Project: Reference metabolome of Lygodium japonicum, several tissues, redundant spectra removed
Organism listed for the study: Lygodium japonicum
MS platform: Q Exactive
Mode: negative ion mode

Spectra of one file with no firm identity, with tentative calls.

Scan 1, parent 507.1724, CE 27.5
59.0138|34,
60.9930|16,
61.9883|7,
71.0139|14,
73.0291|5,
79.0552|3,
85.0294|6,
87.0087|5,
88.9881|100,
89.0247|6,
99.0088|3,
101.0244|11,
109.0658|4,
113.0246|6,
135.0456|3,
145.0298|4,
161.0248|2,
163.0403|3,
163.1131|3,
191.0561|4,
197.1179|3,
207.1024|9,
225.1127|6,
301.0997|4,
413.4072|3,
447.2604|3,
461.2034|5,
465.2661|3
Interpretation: Ion formula probably C21H31O14-. Estimated probability 0.51.
Peak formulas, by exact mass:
- 59.0138 C2H3O2-
- 60.9930 CHO3-
- 71.0139 C3H3O2-
- 73.0291 C3H5O2-
- 85.0294 C4H5O2-
- 87.0087 C3H3O3-
- 88.9881 C2HO4-
- 89.0247 C3H5O3-
- 101.0244 C4H5O3-
- 109.0658 C7H9O-
- 113.0246 C5H5O3-
- 191.0561 C7H11O6-
- 207.1024 C12H15O3-

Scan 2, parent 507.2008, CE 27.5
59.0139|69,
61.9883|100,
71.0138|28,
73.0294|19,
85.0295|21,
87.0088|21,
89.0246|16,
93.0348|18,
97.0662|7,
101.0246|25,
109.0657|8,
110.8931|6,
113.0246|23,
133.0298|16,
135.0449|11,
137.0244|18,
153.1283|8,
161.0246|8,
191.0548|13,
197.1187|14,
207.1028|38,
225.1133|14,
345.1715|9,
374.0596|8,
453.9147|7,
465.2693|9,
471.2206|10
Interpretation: Low-mass fragments fit 113.0246 C5H5O3-, 101.0246 C4H5O3-, 97.0662 C6H9O-, 93.0348 C6H5O-, 89.0246 C3H5O3-, 87.0088 C3H3O3-, 85.0295 C4H5O2-, 73.0294 C3H5O2-, 71.0138 C3H3O2-, 59.0139 C2H3O2-.

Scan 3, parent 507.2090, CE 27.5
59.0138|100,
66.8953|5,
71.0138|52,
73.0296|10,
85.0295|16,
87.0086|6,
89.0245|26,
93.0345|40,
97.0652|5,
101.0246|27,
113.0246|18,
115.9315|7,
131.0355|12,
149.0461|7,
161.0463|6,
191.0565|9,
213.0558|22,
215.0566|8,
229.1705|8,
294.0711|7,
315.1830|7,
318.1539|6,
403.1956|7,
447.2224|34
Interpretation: Ion formula probably C22H35O13-. Estimated probability 0.86.
Peak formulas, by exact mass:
- 59.0138 C2H3O2-
- 71.0138 C3H3O2-
- 73.0296 C3H5O2-
- 85.0295 C4H5O2-
- 87.0086 C3H3O3-
- 89.0245 C3H5O3-
- 93.0345 C6H5O-
- 97.0652 C6H9O-
- 101.0246 C4H5O3-
- 113.0246 C5H5O3-
- 131.0355 C5H7O4-
- 149.0461 C5H9O5-
- 161.0463 C6H9O5-
- 191.0565 C7H11O6-
- 213.0558 C13H9O3-
- 215.0566 C9H11O6-
- 315.1830 C16H27O6-

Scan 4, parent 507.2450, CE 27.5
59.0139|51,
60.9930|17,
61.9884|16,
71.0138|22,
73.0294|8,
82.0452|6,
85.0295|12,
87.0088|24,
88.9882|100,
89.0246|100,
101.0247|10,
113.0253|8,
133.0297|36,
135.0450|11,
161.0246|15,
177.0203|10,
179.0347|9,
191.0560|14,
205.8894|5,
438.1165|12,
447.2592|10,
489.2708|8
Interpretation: Ion formula probably C23H39O12-. Estimated probability 0.50.
Peak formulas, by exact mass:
- 59.0139 C2H3O2-
- 60.9930 CHO3-
- 71.0138 C3H3O2-
- 73.0294 C3H5O2-
- 85.0295 C4H5O2-
- 87.0088 C3H3O3-
- 88.9882 C2HO4-
- 89.0246 C3H5O3-
- 101.0247 C4H5O3-
- 113.0253 C5H5O3-
- 133.0297 C8H5O2-
- 135.0450 C8H7O2-
- 161.0246 C9H5O3-
- 177.0203 C9H5O4-
- 179.0347 C9H7O4-
- 191.0560 C7H11O6-

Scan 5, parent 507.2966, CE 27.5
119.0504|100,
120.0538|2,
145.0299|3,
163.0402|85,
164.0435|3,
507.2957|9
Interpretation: C28H43O8-; most likely C28H44O8 as [M-H]-. No structure assigned. Estimated probability 0.72.
Peak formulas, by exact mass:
- 119.0504 C8H7O-
- 163.0402 C9H7O3-
- 507.2957 precursor

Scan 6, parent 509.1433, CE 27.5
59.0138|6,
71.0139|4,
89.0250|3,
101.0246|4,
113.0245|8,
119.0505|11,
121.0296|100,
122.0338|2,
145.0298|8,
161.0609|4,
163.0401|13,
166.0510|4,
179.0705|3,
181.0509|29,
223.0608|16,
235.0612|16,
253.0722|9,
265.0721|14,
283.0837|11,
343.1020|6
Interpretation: Low-mass fragments fit 113.0245 C5H5O3-, 59.0138 C2H3O2-.

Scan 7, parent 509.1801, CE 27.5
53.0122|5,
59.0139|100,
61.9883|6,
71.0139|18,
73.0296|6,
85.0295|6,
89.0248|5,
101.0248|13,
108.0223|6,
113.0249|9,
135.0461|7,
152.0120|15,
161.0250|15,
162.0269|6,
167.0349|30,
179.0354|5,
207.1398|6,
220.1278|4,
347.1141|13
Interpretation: Low-mass fragments fit 113.0249 C5H5O3-, 101.0248 C4H5O3-, 85.0295 C4H5O2-, 73.0296 C3H5O2-, 71.0139 C3H3O2-, 59.0139 C2H3O2-.

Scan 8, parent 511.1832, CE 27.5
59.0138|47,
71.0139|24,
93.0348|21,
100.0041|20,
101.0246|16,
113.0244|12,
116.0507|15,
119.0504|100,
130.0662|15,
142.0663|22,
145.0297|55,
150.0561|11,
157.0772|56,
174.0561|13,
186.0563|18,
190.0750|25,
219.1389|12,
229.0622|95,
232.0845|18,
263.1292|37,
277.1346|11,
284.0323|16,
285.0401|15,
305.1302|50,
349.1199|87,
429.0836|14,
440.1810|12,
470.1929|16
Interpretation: Low-mass fragments fit 157.0772 C10H9N2-, 142.0663 C10H8N-, 130.0662 C9H8N-, 116.0507 C8H6N-, 113.0244 C5H5O3-, 101.0246 C4H5O3-, 100.0041 C3H2NO3-, 93.0348 C6H5O-, 71.0139 C3H3O2-, 59.0138 C2H3O2-. Candidate ion formulas, none certain: C25H27N4O8- (93% of fragment height).

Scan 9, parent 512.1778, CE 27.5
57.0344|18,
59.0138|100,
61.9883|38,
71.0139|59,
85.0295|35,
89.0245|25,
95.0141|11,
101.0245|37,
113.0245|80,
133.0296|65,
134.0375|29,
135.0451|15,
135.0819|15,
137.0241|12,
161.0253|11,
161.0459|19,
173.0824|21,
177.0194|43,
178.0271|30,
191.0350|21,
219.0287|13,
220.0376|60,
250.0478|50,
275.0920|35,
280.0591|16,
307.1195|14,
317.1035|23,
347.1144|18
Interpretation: Ion formula probably C23H30NO12-. Estimated probability 0.84.
Peak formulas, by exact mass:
- 57.0344 C3H5O-
- 59.0138 C2H3O2-
- 71.0139 C3H3O2-
- 85.0295 C4H5O2-
- 89.0245 C3H5O3-
- 95.0141 C5H3O2-
- 101.0245 C4H5O3-
- 113.0245 C5H5O3-
- 133.0296 C8H5O2-
- 134.0375 C8H6O2-•
- 135.0451 C8H7O2-
- 135.0819 C9H11O-
- 137.0241 C7H5O3-
- 161.0253 C9H5O3-
- 161.0459 C6H9O5-
- 173.0824 C8H13O4-
- 177.0194 C9H5O4-
- 178.0271 C9H6O4-•
- 191.0350 C10H7O4-
- 220.0376 C11H8O5-•
- 280.0591 C13H12O7-•
- 307.1195 C16H19O6-
- 317.1035 C17H17O6-
- 347.1144 C18H19O7-

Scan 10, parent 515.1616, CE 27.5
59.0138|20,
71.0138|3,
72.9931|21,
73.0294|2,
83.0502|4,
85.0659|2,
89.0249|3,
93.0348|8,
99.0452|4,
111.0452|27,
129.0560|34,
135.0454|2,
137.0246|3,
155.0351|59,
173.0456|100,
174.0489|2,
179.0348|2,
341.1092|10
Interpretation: C19H31O16-; most likely C19H32O16 as [M-H]-. No structure assigned. Estimated probability 0.81.
Peak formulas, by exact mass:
- 59.0138 C2H3O2-
- 72.9931 C2HO3-
- 83.0502 C5H7O-
- 93.0348 C6H5O-
- 111.0452 C6H7O2-
- 129.0560 C6H9O3-
- 155.0351 C7H7O4-
- 173.0456 C7H9O5-
- 341.1092 C12H21O11-

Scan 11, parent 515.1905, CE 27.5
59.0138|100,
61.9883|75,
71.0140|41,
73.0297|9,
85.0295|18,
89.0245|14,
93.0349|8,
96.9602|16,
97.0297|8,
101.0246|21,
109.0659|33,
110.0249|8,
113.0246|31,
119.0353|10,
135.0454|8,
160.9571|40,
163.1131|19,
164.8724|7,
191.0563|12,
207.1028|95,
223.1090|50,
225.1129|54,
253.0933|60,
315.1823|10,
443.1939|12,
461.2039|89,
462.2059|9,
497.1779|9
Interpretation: Low-mass fragments fit 163.1131 C11H15O-, 119.0353 C4H7O4-, 113.0246 C5H5O3-, 110.0249 C5H4NO2-, 109.0659 C7H9O-, 101.0246 C4H5O3-, 97.0297 C5H5O2-, 93.0349 C6H5O-, 89.0245 C3H5O3-, 85.0295 C4H5O2-, 73.0297 C3H5O2-, 71.0140 C3H3O2-, 59.0138 C2H3O2-.

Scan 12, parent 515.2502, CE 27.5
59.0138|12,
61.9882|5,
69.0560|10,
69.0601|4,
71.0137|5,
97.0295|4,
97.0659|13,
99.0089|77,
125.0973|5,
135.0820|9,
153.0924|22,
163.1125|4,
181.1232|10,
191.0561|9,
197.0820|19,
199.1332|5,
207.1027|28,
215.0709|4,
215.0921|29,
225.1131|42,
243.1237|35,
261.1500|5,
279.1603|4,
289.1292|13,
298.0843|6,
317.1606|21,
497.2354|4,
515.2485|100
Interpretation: Ion formula probably C25H39O11-.
Peak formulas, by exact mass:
- 59.0138 C2H3O2-
- 71.0137 C3H3O2-
- 97.0295 C5H5O2-
- 97.0659 C6H9O-
- 99.0089 C4H3O3-
- 125.0973 C8H13O-
- 135.0820 C9H11O-
- 153.0924 C9H13O2-
- 163.1125 C11H15O-
- 181.1232 C11H17O2-
- 191.0561 C7H11O6-
- 197.0820 C10H13O4-
- 207.1027 C12H15O3-
- 225.1131 C12H17O4-
- 243.1237 C12H19O5-
- 261.1500 C16H21O3-
- 279.1603 C16H23O4-
- 289.1292 C13H21O7-
- 317.1606 C15H25O7-
- 515.2485 precursor

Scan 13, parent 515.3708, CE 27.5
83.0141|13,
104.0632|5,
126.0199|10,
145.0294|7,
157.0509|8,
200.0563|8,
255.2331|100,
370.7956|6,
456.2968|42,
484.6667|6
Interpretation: Candidate ion formulas, none certain: C27H51N2O7- (87% of fragment height). Under C27H51N2O7-: assigned ions: 456.2968 C24H42NO7-, 255.2331 C16H31O2-, 200.0563 C8H10NO5-, 157.0509 C7H9O4-, 145.0294 C9H5O2-, 126.0199 C5H4NO3-, 83.0141 C4H3O2-.

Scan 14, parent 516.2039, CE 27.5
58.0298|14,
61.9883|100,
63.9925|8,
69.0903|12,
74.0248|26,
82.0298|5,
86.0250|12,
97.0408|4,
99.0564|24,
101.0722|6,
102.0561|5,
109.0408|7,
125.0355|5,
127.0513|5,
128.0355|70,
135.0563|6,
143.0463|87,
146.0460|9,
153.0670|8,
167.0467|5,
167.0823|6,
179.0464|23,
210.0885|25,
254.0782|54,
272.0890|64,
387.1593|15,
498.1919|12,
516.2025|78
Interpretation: Low-mass fragments fit 153.0670 C7H9N2O2-, 143.0463 C5H7N2O3-, 135.0563 C7H7N2O-, 128.0355 C5H6NO3-, 127.0513 C5H7N2O2-, 109.0408 C5H5N2O-, 102.0561 C4H8NO2-, 101.0722 C4H9N2O-, 99.0564 C4H7N2O-, 86.0250 C3H4NO2-, 82.0298 C4H4NO-, 74.0248 C2H4NO2-, 58.0298 C2H4NO-.

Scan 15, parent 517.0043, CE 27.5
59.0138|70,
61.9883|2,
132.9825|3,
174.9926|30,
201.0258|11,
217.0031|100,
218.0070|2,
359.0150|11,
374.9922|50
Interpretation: Low-mass fragments fit 59.0138 C2H3O2-. Candidate ion formulas, none certain: C17H13N2O15S- (94% of fragment height).

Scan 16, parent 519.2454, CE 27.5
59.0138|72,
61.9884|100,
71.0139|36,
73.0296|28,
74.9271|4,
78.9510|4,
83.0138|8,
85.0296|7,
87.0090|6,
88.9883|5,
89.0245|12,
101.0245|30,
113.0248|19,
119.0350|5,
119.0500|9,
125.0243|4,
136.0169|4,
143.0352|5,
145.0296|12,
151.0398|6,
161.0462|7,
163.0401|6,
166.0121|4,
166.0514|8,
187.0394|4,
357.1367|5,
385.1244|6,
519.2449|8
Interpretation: Composition C24H39O12-; not identified further. Estimated probability 1.00.
Peak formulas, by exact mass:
- 59.0138 C2H3O2-
- 71.0139 C3H3O2-
- 73.0296 C3H5O2-
- 83.0138 C4H3O2-
- 85.0296 C4H5O2-
- 87.0090 C3H3O3-
- 88.9883 C2HO4-
- 89.0245 C3H5O3-
- 101.0245 C4H5O3-
- 113.0248 C5H5O3-
- 119.0350 C4H7O4-
- 119.0500 C8H7O-
- 125.0243 C6H5O3-
- 143.0352 C6H7O4-
- 145.0296 C9H5O2-
- 151.0398 C8H7O3-
- 161.0462 C6H9O5-
- 163.0401 C9H7O3-
- 519.2449 precursor

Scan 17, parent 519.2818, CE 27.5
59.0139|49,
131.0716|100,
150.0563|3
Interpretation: Low-mass fragments fit 131.0716 C6H11O3-, 59.0139 C2H3O2-.

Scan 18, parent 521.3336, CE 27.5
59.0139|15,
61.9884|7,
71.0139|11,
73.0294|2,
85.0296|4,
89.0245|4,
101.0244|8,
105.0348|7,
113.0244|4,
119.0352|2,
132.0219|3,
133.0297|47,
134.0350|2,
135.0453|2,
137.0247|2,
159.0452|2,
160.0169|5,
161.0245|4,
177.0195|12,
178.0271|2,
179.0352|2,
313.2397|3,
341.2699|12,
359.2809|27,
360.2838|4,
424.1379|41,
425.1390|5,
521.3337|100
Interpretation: Ion formula probably C26H49O10-. Estimated probability 0.62.
Peak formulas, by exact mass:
- 59.0139 C2H3O2-
- 71.0139 C3H3O2-
- 73.0294 C3H5O2-
- 85.0296 C4H5O2-
- 89.0245 C3H5O3-
- 101.0244 C4H5O3-
- 105.0348 C7H5O-
- 113.0244 C5H5O3-
- 119.0352 C4H7O4-
- 133.0297 C8H5O2-
- 135.0453 C8H7O2-
- 161.0245 C9H5O3-
- 177.0195 C9H5O4-
- 179.0352 C9H7O4-
- 313.2397 C18H33O4-
- 341.2699 C20H37O4-
- 359.2809 C20H39O5-
- 521.3337 precursor

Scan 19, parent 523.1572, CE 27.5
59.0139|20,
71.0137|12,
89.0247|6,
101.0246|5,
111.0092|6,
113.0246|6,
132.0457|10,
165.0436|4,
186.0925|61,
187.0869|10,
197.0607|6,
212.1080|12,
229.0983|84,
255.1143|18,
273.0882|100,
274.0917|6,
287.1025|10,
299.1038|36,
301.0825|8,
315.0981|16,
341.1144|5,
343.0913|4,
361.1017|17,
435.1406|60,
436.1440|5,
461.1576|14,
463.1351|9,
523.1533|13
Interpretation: Low-mass fragments fit 113.0246 C5H5O3-, 111.0092 C5H3O3-, 89.0247 C3H5O3-, 71.0137 C3H3O2-, 59.0139 C2H3O2-.
